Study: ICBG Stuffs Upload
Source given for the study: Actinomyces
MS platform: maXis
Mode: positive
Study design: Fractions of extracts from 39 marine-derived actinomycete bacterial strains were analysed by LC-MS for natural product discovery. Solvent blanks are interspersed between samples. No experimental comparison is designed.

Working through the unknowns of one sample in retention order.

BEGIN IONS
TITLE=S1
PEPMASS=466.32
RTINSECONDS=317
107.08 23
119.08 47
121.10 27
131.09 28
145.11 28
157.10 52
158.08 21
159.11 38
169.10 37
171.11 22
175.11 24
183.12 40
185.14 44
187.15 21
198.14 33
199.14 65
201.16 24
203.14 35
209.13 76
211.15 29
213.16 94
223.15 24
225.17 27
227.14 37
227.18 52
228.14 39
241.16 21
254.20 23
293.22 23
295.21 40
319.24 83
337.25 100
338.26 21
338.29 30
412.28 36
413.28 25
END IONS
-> Best ion formula, uncertain: C26H44NO6+. This scan alone may not settle the call. Estimated probability 0.77.

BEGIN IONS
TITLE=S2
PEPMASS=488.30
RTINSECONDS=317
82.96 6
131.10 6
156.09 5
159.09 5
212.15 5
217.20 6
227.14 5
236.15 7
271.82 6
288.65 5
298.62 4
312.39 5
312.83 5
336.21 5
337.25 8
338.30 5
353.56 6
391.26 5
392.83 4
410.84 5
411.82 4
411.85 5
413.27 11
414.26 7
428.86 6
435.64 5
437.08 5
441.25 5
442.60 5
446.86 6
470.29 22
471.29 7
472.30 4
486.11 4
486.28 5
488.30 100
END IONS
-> Best ion formula, uncertain: C26H43NNaO6+. Another ion of the same compound would help confirm this.

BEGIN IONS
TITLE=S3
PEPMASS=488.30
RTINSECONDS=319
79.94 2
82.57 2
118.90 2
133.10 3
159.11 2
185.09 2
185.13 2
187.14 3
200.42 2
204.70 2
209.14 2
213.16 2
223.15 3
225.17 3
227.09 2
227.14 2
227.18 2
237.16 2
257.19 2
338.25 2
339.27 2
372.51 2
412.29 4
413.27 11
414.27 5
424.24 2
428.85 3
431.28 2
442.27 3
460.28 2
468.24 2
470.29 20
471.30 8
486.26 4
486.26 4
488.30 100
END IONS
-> Best ion formula, uncertain: C26H43NNaO6+. Another ion of the same compound would help confirm this. Estimated probability 0.57.

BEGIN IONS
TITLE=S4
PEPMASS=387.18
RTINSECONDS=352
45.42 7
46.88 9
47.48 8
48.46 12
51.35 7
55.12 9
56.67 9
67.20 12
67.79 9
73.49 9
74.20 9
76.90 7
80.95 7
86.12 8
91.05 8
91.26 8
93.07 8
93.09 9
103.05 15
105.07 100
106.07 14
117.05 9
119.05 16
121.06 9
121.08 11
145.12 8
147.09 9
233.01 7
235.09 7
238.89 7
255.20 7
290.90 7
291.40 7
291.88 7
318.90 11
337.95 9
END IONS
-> Best ion formula, uncertain: C22H27O6+. This scan alone may not settle the call. Estimated probability 0.60.
Ranked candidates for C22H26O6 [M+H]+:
  Cc1ccc(C2OC3COC(c4ccc(C)cc4)OC3C(C(O)CO)O2)cc1: 0.24
  Cc1ccc(C2OC3COC(c4ccccc4C)OC3C(C(O)CO)O2)cc1: 0.04
  Cc1cccc(C2OC3COC(c4cccc(C)c4)OC3C(C(O)CO)O2)c1: 0.04
  other: 0.68

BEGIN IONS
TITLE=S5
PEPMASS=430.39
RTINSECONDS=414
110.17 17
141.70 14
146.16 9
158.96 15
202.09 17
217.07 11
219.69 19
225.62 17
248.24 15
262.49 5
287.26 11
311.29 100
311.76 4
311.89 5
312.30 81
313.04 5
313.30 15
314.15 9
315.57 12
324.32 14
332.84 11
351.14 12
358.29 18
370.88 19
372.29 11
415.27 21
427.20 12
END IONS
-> Best ion formula, uncertain: C25H52NO4+. This spectrum alone may not be enough to confirm it.

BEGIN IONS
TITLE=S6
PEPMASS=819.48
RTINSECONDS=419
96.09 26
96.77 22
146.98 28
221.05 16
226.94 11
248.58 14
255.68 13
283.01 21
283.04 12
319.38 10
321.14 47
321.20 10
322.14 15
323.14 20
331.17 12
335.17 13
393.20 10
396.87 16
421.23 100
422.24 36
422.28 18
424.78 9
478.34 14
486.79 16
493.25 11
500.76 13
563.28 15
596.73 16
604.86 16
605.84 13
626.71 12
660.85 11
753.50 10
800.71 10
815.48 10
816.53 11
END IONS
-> [2M+Na]+ of C18H39O7P; a weak lead is Tri(butoxyethyl)phosphate, CCCCOCCOP(=O)(OCCOCCCC)OCCOCCCC or something close to it. Another ion of the same compound would help confirm this. Estimated probability 0.52.

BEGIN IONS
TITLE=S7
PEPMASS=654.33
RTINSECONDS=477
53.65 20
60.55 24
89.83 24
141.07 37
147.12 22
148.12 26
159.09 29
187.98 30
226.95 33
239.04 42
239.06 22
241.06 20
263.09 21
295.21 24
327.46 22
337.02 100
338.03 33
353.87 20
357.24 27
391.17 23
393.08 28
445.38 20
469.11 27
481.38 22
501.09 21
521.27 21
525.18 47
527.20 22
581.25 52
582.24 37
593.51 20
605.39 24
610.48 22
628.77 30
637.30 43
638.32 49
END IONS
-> Best ion formula, uncertain: C33H54NO8P2+. This spectrum alone may not be enough to confirm it.
